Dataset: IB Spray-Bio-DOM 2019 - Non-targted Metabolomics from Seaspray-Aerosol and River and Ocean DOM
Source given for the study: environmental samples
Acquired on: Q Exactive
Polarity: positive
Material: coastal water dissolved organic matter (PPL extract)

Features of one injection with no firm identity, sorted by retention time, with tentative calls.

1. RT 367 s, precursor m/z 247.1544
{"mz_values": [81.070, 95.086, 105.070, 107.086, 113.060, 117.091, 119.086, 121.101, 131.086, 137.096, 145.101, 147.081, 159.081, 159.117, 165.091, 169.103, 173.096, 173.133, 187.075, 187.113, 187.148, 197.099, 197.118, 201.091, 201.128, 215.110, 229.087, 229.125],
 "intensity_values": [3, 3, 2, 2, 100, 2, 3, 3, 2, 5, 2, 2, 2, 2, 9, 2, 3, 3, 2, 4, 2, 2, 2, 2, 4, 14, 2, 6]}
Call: Likely formula C12H22O5 ([M+H]+, ion C12H23O5+).
Fragment ions: m/z 165.091 C10H13O2+ loss of C2H10O3; m/z 137.096 C9H13O+ loss of C3H10O4; m/z 113.060 C6H9O2+ loss of C6H14O3

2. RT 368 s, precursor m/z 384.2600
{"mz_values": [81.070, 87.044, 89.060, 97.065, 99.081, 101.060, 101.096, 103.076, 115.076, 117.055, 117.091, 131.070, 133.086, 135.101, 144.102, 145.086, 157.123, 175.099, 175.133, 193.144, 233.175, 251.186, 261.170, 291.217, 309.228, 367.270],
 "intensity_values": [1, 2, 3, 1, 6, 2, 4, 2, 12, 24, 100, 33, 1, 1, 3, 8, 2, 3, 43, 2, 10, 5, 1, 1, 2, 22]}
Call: Likely formula C17H34O8 ([M+NH4]+, ion C17H38NO8+). A better scan would help confirm this.
Fragment ions: m/z 251.186 C12H27O5+ loss of C5H11NO3; m/z 233.175 C12H25O4+ loss of C5H13NO4; m/z 175.133 C9H19O3+; m/z 145.086 C7H13O3+; m/z 131.070 C6H11O3+; m/z 117.091 C6H13O2+; m/z 117.055 C5H9O3+; m/z 115.076 C6H11O2+; m/z 101.096 C6H13O+; m/z 99.081 C6H11O+

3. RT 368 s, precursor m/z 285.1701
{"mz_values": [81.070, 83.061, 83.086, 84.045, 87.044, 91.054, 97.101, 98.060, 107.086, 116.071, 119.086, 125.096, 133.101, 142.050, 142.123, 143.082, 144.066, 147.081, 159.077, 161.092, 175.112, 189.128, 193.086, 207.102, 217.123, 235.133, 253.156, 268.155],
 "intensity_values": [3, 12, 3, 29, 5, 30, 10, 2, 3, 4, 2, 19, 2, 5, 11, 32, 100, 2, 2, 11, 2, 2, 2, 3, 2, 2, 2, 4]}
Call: Likely formula C15H24O5 ([M+H]+, ion C15H25O5+). Some main peaks are unassigned, so the spectrum may be mixed.

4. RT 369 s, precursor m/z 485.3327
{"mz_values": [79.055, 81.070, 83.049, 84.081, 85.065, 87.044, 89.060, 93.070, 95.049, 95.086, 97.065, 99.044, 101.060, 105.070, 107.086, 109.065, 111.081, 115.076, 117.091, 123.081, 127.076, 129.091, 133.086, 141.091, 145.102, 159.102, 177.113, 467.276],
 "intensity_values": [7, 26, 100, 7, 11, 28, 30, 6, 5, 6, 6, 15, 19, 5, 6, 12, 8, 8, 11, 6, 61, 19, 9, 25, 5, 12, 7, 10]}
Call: Likely formula C23H48O10 ([M+H]+, ion C23H49O10+). Class: Organooxygen compounds.
Fragment ions: m/z 177.113 C8H17O4+; m/z 159.102 C8H15O3+; m/z 145.102 C11H13+; m/z 141.091 C8H13O2+; m/z 133.086 C6H13O3+; m/z 129.091 C7H13O2+; m/z 127.076 C7H11O2+; m/z 123.081 C8H11O+; m/z 117.091 C6H13O2+; m/z 115.076 C6H11O2+; m/z 111.081 C7H11O+; m/z 109.065 C7H9O+; m/z 107.086 C8H11+; m/z 105.070 C8H9+; m/z 101.060 C5H9O2+; m/z 99.044 C5H7O2+; m/z 97.065 C6H9O+; m/z 95.086 C7H11+; m/z 95.049 C6H7O+; m/z 93.070 C7H9+; m/z 89.060 C4H9O2+; m/z 87.044 C4H7O2+; m/z 85.065 C5H9O+; m/z 83.049 C5H7O+; m/z 81.070 C6H9+; m/z 79.055 C6H7+

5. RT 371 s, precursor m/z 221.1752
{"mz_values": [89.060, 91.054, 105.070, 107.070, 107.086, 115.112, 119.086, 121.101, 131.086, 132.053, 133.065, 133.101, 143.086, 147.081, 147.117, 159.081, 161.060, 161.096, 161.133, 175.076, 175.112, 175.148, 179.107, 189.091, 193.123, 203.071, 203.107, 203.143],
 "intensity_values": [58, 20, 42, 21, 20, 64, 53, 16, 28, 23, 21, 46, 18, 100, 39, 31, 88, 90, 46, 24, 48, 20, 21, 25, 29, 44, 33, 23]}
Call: Likely formula C11H24O4 ([M+H]+, ion C11H25O4+). Some main peaks are unassigned, so the spectrum may be mixed.

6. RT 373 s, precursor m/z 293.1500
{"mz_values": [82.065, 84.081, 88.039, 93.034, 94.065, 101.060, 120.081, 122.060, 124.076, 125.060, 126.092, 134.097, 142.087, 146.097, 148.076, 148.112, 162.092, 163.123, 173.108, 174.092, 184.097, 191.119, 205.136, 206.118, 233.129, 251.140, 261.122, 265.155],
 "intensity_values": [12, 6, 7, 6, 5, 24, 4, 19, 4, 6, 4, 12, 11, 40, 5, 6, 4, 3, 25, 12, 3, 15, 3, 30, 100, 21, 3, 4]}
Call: Tentative composition C15H21N2O4+.
Fragment ions: m/z 265.155 C14H21N2O3+ loss of CO; m/z 251.140 C13H19N2O3+ loss of C2H2O; m/z 233.129 C13H17N2O2+ loss of C2H4O2; m/z 206.118 C12H16NO2+ loss of C3H5NO2; m/z 191.119 C11H15N2O+ loss of C4H6O3; m/z 174.092 C11H12NO+ loss of C4H9NO3; m/z 173.108 C11H13N2+ loss of C4H8O4; m/z 162.092 C10H12NO+ loss of C5H9NO3; m/z 148.112 C10H14N+ loss of C5H7NO4; m/z 148.076 C9H10NO+ loss of C6H11NO3; m/z 146.097 C10H12N+ loss of C5H9NO4; m/z 142.087 C7H12NO2+ loss of C8H9NO2; m/z 134.097 C9H12N+ loss of C6H9NO4; m/z 125.060 C7H9O2+ loss of C8H12N2O2; m/z 122.060 C7H8NO+ loss of C8H13NO3; m/z 101.060 C5H9O2+ loss of C10H12N2O2; m/z 94.065 C6H8N+ loss of C9H13NO4; m/z 93.034 C6H5O+; m/z 88.039 C3H6NO2+; m/z 84.081 C5H10N+; m/z 82.065 C5H8N+

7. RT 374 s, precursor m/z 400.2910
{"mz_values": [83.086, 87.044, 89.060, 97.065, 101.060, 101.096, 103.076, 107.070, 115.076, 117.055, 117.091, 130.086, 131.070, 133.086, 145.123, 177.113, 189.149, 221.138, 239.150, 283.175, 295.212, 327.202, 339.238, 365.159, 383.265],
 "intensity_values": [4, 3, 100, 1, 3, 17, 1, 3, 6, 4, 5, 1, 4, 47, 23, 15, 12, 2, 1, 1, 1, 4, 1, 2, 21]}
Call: Likely CCCCOCCOCCOCCOCCOCCOCCOCCO (C18H38O8, [M+NH4]+). Class: Organooxygen compounds.
Structure candidates for C18H38O8 [M+NH4]+, most likely first: CCCCOCCOCCOCCOCCOCCOCCOCCO, p=71%; none of these, p=29%
Fragment ions: m/z 383.265 C18H39O8+ loss of NH3; m/z 327.202 C14H31O8+ from *OCCOCCOCCOCCOCCOCCOCCO; m/z 189.149 C10H21O3+ from *CCOCCOCCOCCCC; m/z 177.113 C8H17O4+ from *CCOCCOCCOCCO; m/z 145.123 C8H17O2+ from *CCOCCOCCCC; m/z 133.086 C6H13O3+ from *CCOCCOCCO; m/z 117.091 C6H13O2+ from *OCCOCCCC; m/z 117.055 C5H9O3+; m/z 115.076 C6H11O2+; m/z 101.096 C6H13O+ from *CCOCCCC; m/z 89.060 C4H9O2+ from *CCOCCO; m/z 83.086 C6H11+

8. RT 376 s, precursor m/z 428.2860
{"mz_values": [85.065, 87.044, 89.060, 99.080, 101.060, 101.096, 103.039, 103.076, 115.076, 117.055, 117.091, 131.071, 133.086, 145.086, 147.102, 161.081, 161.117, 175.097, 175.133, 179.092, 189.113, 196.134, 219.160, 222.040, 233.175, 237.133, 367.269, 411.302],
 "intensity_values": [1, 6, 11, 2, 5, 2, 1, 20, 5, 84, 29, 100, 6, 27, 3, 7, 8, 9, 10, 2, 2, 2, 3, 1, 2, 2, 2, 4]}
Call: Likely formula C19H38O9 ([M+NH4]+, ion C19H42NO9+).
Structure candidates for C19H38O9 [M+NH4]+, most likely first: COC(=O)CCOCCOCCOCCOCCOCCOCCOC(C)C, p=18%; CCOCCOCCOCCOCCOCCOCCOCCC(=O)OCC, p=14%; none of these, p=68%
Fragment ions: m/z 175.133 C9H19O3+; m/z 175.097 C8H15O4+; m/z 161.117 C8H17O3+; m/z 161.081 C7H13O4+; m/z 145.086 C7H13O3+; m/z 133.086 C6H13O3+; m/z 131.071 C6H11O3+; m/z 117.091 C6H13O2+; m/z 117.055 C5H9O3+; m/z 115.076 C6H11O2+; m/z 103.076 C5H11O2+; m/z 101.060 C5H9O2+; m/z 89.060 C4H9O2+; m/z 87.044 C4H7O2+

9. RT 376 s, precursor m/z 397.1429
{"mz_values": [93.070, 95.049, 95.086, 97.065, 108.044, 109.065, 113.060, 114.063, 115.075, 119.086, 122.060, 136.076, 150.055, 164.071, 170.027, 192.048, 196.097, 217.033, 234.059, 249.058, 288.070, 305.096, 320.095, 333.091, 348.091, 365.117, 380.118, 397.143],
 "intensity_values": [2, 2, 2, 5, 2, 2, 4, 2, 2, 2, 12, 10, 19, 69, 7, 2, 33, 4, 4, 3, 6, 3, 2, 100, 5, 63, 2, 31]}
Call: Mass differences fit CH4O to 365.117. Ranked ion formulas (unconfirmed): C18H25N2O6S+, score 0.65. Top candidate: [M+H]+ of C18H24N2O6S. If C18H25N2O6S+: fragment formulas: 365.117 C17H21N2O5S+, 348.091 C17H18NO5S+, 333.091 C16H17N2O4S+, 288.070 C15H14NO3S+, 217.033 C12H9O2S+, 196.097 C10H14NO3+, 170.027 C7H8NO2S+, 164.071 C9H10NO2+, 150.055 C8H8NO2+, 136.076 C8H10NO+, 122.060 C7H8NO+, 113.060 C6H9O2+, 97.065 C6H9O+. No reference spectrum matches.

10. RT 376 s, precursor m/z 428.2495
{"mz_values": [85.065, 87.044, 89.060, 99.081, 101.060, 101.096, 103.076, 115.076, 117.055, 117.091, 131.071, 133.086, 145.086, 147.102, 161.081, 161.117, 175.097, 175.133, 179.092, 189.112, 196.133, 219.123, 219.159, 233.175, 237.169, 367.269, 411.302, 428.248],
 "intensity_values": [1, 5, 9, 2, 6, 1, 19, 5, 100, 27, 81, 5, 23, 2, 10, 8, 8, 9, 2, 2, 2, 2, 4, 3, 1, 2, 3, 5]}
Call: Likely formula C18H34O10 ([M+NH4]+, ion C18H38NO10+). Class: Carboxylic acids and derivatives.
Structure candidates for C18H34O10 [M+NH4]+, most likely first: CCOC(=O)COCCOCCOCCOCCOCCOCC(=O)OCC, p=23%; COC(=O)CCOCCOCCOCCOCCOCCOCCC(=O)OC, p=8%; O=CCOCCOCCOCCOCCOCCOCCOCCOCC=O, p=6%; CCOC(=O)CCOCCOCCOCCOCCOCCOCC(=O)OC, p=3%; none of these, p=60%
Fragment ions: m/z 428.248 C18H38NO10+ (precursor); m/z 175.133 C9H19O3+; m/z 175.097 C8H15O4+; m/z 161.117 C8H17O3+; m/z 161.081 C7H13O4+; m/z 145.086 C7H13O3+; m/z 133.086 C6H13O3+; m/z 131.071 C6H11O3+; m/z 117.091 C6H13O2+; m/z 117.055 C5H9O3+; m/z 115.076 C6H11O2+; m/z 103.076 C5H11O2+; m/z 101.060 C5H9O2+; m/z 89.060 C4H9O2+; m/z 87.044 C4H7O2+

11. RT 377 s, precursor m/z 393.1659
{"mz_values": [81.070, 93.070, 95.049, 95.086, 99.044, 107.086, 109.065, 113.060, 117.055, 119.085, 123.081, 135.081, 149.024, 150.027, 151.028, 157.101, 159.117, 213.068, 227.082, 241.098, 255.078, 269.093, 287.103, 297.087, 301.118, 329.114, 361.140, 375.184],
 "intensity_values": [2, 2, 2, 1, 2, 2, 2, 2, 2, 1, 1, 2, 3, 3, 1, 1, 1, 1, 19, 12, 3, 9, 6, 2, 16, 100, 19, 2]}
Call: Likely formula C19H24N2O7 ([M+H]+, ion C19H25N2O7+).
Fragment ions: m/z 361.140 C18H21N2O6+ loss of CH4O; m/z 329.114 C17H17N2O5+ loss of C2H8O2; m/z 301.118 C16H17N2O4+ loss of C3H8O3; m/z 287.103 C15H15N2O4+ loss of C4H10O3; m/z 241.098 C14H13N2O2+ loss of C5H12O5; m/z 227.082 C13H11N2O2+ loss of C6H14O5

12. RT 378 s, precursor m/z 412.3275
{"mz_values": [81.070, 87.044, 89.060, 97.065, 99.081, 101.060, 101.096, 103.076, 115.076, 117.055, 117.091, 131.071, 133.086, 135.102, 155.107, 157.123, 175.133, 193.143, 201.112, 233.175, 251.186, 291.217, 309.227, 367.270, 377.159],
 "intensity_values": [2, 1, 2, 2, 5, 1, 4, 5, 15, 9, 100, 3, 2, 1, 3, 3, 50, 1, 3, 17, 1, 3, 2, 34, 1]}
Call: Tentative composition C20H46NO7+.
Structure candidates for C20H42O7 [M+NH4]+, most likely first: CCOCC(C)OCC(C)OCC(C)OCC(C)OCC(C)OCC(C)O, p=32%; CCOC(C)COC(C)COC(C)COC(C)COC(C)COC(C)CO, p=15%; none of these, p=53%
Fragment ions: m/z 367.270 C18H39O7+ loss of C2H7N; m/z 175.133 C9H19O3+; m/z 117.091 C6H13O2+; m/z 117.055 C5H9O3+; m/z 115.076 C6H11O2+; m/z 103.076 C5H11O2+; m/z 101.096 C6H13O+; m/z 99.081 C6H11O+

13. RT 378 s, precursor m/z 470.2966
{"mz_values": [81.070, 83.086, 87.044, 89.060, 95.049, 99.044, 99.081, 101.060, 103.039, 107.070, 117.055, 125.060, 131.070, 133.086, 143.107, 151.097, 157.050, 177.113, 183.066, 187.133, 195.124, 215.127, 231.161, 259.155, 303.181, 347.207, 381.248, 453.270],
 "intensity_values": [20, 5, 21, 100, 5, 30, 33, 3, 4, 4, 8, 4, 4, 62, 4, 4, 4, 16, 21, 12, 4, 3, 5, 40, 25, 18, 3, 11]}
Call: Likely formula C21H40O10 ([M+NH4]+, ion C21H44NO10+).
Fragment ions: m/z 453.270 C21H41O10+ loss of NH3; m/z 195.124 C8H19O5+; m/z 187.133 C10H19O3+; m/z 183.066 C9H11O4+; m/z 177.113 C8H17O4+; m/z 157.050 C7H9O4+; m/z 151.097 C6H15O4+; m/z 143.107 C8H15O2+; m/z 133.086 C6H13O3+; m/z 131.070 C6H11O3+; m/z 117.055 C5H9O3+; m/z 107.070 C4H11O3+; m/z 99.081 C6H11O+; m/z 99.044 C5H7O2+; m/z 95.049 C6H7O+; m/z 89.060 C4H9O2+; m/z 87.044 C4H7O2+; m/z 83.086 C6H11+; m/z 81.070 C6H9+

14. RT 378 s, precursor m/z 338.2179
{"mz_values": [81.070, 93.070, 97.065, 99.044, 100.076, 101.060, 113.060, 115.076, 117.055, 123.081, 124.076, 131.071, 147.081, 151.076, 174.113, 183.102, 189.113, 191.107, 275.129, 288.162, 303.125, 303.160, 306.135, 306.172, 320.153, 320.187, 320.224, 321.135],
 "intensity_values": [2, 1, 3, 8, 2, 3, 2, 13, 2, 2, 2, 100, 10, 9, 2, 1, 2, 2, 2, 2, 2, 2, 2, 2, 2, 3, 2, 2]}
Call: Tentative composition C15H32NO7+.
Structure candidates for C15H28O7 [M+NH4]+, most likely first: COC1CC(OC)C(OC2CC(OC)C(O)C(C)O2)C(C)O1, p=14%; CCCOC1CC(OC2CC(O)C(O)C(C)O2)C(O)C(C)O1, p=5%; none of these, p=81%
Fragment ions: m/z 151.076 C9H11O2+ loss of C6H21NO5; m/z 147.081 C10H11O+ loss of C5H21NO6; m/z 131.071 C6H11O3+; m/z 115.076 C6H11O2+; m/z 99.044 C5H7O2+

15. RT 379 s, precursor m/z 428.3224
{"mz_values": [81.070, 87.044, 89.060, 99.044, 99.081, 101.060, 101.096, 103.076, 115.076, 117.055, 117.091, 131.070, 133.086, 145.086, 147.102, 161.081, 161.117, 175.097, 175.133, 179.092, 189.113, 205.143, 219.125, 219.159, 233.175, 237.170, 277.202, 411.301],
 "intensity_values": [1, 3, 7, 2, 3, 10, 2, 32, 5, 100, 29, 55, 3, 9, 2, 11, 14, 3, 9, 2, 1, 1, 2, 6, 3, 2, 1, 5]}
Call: Likely formula C20H42O8 ([M+NH4]+, ion C20H46NO8+).
Fragment ions: m/z 219.159 C11H23O4+; m/z 175.133 C9H19O3+; m/z 161.117 C8H17O3+; m/z 161.081 C7H13O4+; m/z 145.086 C7H13O3+; m/z 131.070 C6H11O3+; m/z 117.091 C6H13O2+; m/z 117.055 C5H9O3+; m/z 115.076 C6H11O2+; m/z 103.076 C5H11O2+; m/z 101.060 C5H9O2+; m/z 89.060 C4H9O2+

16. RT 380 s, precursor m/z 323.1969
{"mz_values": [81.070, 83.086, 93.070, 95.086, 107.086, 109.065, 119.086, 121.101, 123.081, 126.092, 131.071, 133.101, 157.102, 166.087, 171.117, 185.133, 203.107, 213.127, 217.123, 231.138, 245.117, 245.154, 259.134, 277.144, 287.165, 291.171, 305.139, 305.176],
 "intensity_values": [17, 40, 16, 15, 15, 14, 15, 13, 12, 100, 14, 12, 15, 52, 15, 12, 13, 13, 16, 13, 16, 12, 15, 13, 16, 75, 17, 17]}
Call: Tentative composition C17H27N2O4+. A better scan would help confirm this.
Fragment ions: m/z 291.171 C16H23N2O3+ loss of CH4O; m/z 277.144 C16H21O4+ loss of CH6N2; m/z 259.134 C16H19O3+ loss of CH8N2O; m/z 245.154 C16H21O2+ loss of CH6N2O2; m/z 245.117 C15H17O3+ loss of C2H10N2O; m/z 231.138 C15H19O2+ loss of C2H8N2O2; m/z 217.123 C14H17O2+ loss of C3H10N2O2; m/z 213.127 C15H17O+ loss of C2H10N2O3; m/z 203.107 C13H15O2+ loss of C4H12N2O2; m/z 185.133 C14H17+ loss of C3H10N2O4; m/z 171.117 C13H15+ loss of C4H12N2O4; m/z 166.087 C9H12NO2+ loss of C8H15NO2; m/z 157.102 C12H13+ loss of C5H14N2O4; m/z 133.101 C10H13+ loss of C7H14N2O4; m/z 131.071 C6H11O3+ loss of C11H16N2O; m/z 126.092 C7H12NO+ loss of C10H15NO3; m/z 123.081 C8H11O+; m/z 121.101 C9H13+; m/z 119.086 C9H11+; m/z 109.065 C7H9O+; m/z 107.086 C8H11+; m/z 95.086 C7H11+; m/z 93.070 C7H9+; m/z 83.086 C6H11+; m/z 81.070 C6H9+

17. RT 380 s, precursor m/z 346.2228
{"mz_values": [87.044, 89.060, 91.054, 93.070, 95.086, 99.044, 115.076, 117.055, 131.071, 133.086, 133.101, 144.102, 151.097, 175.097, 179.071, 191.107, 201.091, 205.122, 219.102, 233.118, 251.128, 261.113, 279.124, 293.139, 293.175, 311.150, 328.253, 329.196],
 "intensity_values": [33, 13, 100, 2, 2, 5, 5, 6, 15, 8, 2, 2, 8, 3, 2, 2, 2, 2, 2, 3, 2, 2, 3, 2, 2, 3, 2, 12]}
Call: Tentatively OCCOCCOCCOCCOCCOCc1ccccc1 (C17H28O6, [M+NH4]+).
Structure candidates for C17H28O6 [M+NH4]+, most likely first: OCCOCCOCCOCCOCCOCc1ccccc1, p=66%; none of these, p=34%
Fragment ions: m/z 329.196 C17H29O6+ loss of NH3; m/z 151.097 C6H15O4+ loss of C11H17NO2; m/z 133.086 C6H13O3+; m/z 131.071 C6H11O3+; m/z 117.055 C5H9O3+; m/z 115.076 C6H11O2+; m/z 99.044 C5H7O2+; m/z 91.054 C7H7+; m/z 89.060 C4H9O2+; m/z 87.044 C4H7O2+

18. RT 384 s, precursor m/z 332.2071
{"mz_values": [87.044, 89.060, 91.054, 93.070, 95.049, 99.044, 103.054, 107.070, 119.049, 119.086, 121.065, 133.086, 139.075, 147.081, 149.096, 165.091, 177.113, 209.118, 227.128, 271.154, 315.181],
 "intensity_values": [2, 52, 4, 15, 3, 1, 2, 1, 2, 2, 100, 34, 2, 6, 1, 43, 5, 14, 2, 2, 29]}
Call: Likely 2-[2-[2-[2-(2-phenoxyethoxy)ethoxy]ethoxy]ethoxy]ethanol, OCCOCCOCCOCCOCCOc1ccccc1 (C16H26O6, [M+NH4]+). Class: Phenol ethers.
Structure candidates for C16H26O6 [M+NH4]+, most likely first: 2-[2-[2-[2-(2-phenoxyethoxy)ethoxy]ethoxy]ethoxy]ethanol, OCCOCCOCCOCCOCCOc1ccccc1, p=76%; none of these, p=24%
Fragment ions: m/z 315.181 C16H27O6+ loss of NH3; m/z 177.113 C8H17O4+ from *CCOCCOCCOCCO; m/z 165.091 C10H13O2+ from *CCOCCOc1ccccc1; m/z 147.081 C10H11O+ loss of C6H19NO5; m/z 133.086 C6H13O3+ from *CCOCCOCCO; m/z 121.065 C8H9O+ from *CCOc1ccccc1; m/z 93.070 C7H9+; m/z 91.054 C7H7+; m/z 89.060 C4H9O2+ from *CCOCCO

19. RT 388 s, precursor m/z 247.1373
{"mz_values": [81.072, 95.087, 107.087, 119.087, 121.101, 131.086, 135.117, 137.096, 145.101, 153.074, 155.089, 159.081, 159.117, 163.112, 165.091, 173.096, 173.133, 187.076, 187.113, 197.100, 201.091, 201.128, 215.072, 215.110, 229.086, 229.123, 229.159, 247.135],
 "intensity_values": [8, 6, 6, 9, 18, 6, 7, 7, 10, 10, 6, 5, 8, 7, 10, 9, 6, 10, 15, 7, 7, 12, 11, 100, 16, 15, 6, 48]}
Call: Likely formula C12H22O3S ([M+H]+, ion C12H23O3S+).
Fragment ions: m/z 247.135 C12H23O3S+ (precursor); m/z 215.110 C11H19O2S+ loss of CH4O; m/z 197.100 C11H17OS+ loss of CH6O2; m/z 165.091 C10H13O2+ loss of C2H10OS; m/z 163.112 C11H15O+ loss of CH8O2S; m/z 159.117 C12H15+ loss of H8O3S; m/z 155.089 C9H15S+ loss of C3H8O3; m/z 153.074 C9H13S+ loss of C3H10O3; m/z 145.101 C11H13+ loss of CH10O3S; m/z 137.096 C9H13O+ loss of C3H10O2S; m/z 135.117 C10H15+ loss of C2H8O3S; m/z 131.086 C10H11+ loss of C2H12O3S; m/z 121.101 C9H13+ loss of C3H10O3S
